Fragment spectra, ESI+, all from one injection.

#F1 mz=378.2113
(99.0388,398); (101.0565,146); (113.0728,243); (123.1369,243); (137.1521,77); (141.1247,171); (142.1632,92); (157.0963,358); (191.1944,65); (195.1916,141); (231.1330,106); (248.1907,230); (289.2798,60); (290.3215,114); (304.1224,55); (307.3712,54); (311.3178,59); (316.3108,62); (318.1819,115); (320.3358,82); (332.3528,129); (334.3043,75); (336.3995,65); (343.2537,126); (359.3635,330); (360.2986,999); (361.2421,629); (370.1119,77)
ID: Tentative composition C17H32NO8+. A better scan would help confirm this. Much of the strong signal is not assigned to this ion. Observed at 7.0 min.

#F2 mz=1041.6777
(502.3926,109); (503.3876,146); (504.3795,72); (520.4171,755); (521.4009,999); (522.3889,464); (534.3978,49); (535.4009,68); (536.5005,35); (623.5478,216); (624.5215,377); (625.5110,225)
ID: Tentative composition C52H101N2O14P2+. What was isolated is the M+2 isotope of that ion. Observed at 6.9 min.

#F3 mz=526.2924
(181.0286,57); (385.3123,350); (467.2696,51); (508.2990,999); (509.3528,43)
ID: Tentative composition C30H36N7O2+. A better scan would help confirm this. Much of the strong signal is not assigned to this ion. Observed at 6.8 min.

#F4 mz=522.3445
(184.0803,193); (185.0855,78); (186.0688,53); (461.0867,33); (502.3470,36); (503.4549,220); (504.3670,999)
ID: Tentative composition C26H51NO7P+. What was isolated is the M+2 isotope of that ion. Observed at 7.0 min.

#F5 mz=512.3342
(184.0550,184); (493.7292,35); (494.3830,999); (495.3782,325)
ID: Composition C24H51NO8P+; not identified further. A better scan would help confirm this. Much of the strong signal is not assigned to this ion. Observed at 6.7 min.

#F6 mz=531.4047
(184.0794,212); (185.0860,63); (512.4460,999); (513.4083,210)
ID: Tentative composition C33H55O5+. A better scan would help confirm this. Much of the strong signal is not assigned to this ion. Observed at 7.7 min.

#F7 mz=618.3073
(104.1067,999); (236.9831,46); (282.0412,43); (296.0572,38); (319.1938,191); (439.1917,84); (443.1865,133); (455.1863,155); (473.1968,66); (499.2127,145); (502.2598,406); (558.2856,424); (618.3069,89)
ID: Mass differences fit C2H4O2 to 558.2856. Small ions: 104.1067 C5H14NO+. Observed at 7.0 min.

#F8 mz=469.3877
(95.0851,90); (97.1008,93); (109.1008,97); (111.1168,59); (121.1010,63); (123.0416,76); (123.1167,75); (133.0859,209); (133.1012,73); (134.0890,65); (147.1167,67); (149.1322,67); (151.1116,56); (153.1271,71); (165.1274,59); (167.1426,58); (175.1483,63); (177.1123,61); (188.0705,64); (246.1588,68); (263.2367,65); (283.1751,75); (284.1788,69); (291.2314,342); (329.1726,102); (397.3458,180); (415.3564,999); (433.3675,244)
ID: Tentative composition C28H53O5+. Confidence 0.66. Observed at 7.1 min.
Fragment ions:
  433.3675 C28H49O3+
  415.3564 C28H47O2+
  397.3458 C28H45O+
  263.2367 C18H31O+
  175.1483 C13H19+
  167.1426 C11H19O+
  165.1274 C11H17O+
  153.1271 C10H17O+
  151.1116 C10H15O+
  149.1322 C11H17+
  147.1167 C11H15+
  133.1012 C10H13+
  123.1167 C9H15+
  121.1010 C9H13+
  111.1168 C8H15+
  109.1008 C8H13+
  97.1008 C7H13+
  95.0851 C7H11+

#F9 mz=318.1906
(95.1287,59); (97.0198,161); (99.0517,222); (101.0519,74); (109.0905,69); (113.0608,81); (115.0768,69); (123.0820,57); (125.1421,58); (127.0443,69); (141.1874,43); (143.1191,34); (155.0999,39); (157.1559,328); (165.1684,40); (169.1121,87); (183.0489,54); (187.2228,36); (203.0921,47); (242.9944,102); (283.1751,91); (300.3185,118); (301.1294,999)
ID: Composition C15H28NO6+; not identified further. A better scan would help confirm this. Much of the strong signal is not assigned to this ion. Observed at 7.4 min.

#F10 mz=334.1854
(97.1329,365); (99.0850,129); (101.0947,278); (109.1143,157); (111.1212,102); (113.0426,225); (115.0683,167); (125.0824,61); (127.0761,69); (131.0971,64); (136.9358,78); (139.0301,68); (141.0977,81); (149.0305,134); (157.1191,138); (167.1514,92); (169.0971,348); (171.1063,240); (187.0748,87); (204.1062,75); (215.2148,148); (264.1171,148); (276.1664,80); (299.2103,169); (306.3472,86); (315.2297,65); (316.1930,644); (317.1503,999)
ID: Composition C15H28NO7+; not identified further. A better scan would help confirm this. Much of the strong signal is not assigned to this ion. Observed at 7.4 min.

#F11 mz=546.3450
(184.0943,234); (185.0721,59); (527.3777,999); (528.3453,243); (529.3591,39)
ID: Tentative composition C28H51NO7P+. What was isolated is the M+2 isotope of that ion. Observed at 6.7 min.

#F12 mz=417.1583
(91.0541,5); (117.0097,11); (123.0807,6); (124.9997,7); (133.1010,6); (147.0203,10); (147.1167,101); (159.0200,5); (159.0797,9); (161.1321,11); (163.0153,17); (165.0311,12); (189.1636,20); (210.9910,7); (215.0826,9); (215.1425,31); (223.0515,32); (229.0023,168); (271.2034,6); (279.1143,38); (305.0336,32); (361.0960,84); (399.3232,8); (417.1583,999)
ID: [M+H]+ of C19H30O6P2; a weak lead is CC(C)(C)c1ccc(OP2OCC3(COP(O)OC3)CO2)c(C(C)(C)C)c1 or something close to it. Confidence 0.51. Observed at 6.6 min.
Structure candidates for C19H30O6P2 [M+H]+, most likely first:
  CC(C)(C)c1ccc(OP2OCC3(COP(O)OC3)CO2)c(C(C)(C)C)c1: 35%
  none of these: 65%
Fragment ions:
  417.1583 precursor
  361.0960 C15H23O6P2+
  305.0336 C11H15O6P2+
  279.1143 C15H20O3P+
  229.0023 C5H11O6P2+
  223.0515 C11H12O3P+
  215.1425 C15H19O+
  215.0826 C10H16O3P+
  210.9910 C5H9O5P2+
  189.1636 C14H21+
  161.1321 C12H17+
  159.0797 C11H11O+
  147.1167 C11H15+
  147.0203 C5H8O3P+

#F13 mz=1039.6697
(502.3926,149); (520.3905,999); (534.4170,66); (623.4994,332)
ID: Tentative composition C52H101N2O14P2+. A better scan would help confirm this. Much of the strong signal is not assigned to this ion. Observed at 6.9 min.

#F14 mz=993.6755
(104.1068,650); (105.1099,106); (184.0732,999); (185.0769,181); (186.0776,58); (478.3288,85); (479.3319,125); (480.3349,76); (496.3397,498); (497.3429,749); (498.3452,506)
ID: Tentative composition C48H101N2O14P2+. What was isolated is the M+2 isotope of that ion. Confidence 0.85. Observed at 7.6 min.

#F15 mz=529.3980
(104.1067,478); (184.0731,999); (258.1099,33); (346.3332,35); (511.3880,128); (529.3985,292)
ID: Mass differences fit H2O to 511.3880. Small ions: 104.1067 C5H14NO+. Candidate ion formulas, none certain: C25H58N2O7P+, score 0.23. Observed at 7.8 min.

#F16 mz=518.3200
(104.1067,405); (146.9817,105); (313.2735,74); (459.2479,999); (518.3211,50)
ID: Likely the lipid LPC 16:0 (C24H50NO7P, [M+Na]+). Confidence 0.73. Observed at 7.6 min.
Fragment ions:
  518.3211 precursor
  459.2479 C21H41NaO7P+
  313.2735 C19H37O3+
  146.9817 C2H5NaO4P+
  104.1067 C5H14NO+

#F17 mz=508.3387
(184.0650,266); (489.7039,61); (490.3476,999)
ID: Tentative composition C25H51NO7P+. A better scan would help confirm this. Much of the strong signal is not assigned to this ion. Observed at 7.2 min.

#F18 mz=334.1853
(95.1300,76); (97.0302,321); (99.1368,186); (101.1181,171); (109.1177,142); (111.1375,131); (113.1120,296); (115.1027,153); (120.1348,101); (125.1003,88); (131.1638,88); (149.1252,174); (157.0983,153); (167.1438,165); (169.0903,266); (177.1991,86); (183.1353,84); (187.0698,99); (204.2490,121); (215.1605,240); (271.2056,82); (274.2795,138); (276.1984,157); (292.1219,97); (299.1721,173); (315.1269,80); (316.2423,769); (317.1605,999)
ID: Composition C15H28NO7+; not identified further. A better scan would help confirm this. Observed at 7.0 min.

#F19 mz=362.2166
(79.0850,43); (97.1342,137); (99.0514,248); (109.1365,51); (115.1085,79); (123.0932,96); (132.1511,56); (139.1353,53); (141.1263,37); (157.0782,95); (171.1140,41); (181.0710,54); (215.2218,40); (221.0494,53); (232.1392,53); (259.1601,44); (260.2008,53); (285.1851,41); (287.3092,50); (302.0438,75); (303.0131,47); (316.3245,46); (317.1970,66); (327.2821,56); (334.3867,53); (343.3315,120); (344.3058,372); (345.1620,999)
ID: Composition C17H32NO7+; not identified further. A better scan would help confirm this. Much of the strong signal is not assigned to this ion. Observed at 7.4 min.

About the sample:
Instrument: LTQ Velos ETD
This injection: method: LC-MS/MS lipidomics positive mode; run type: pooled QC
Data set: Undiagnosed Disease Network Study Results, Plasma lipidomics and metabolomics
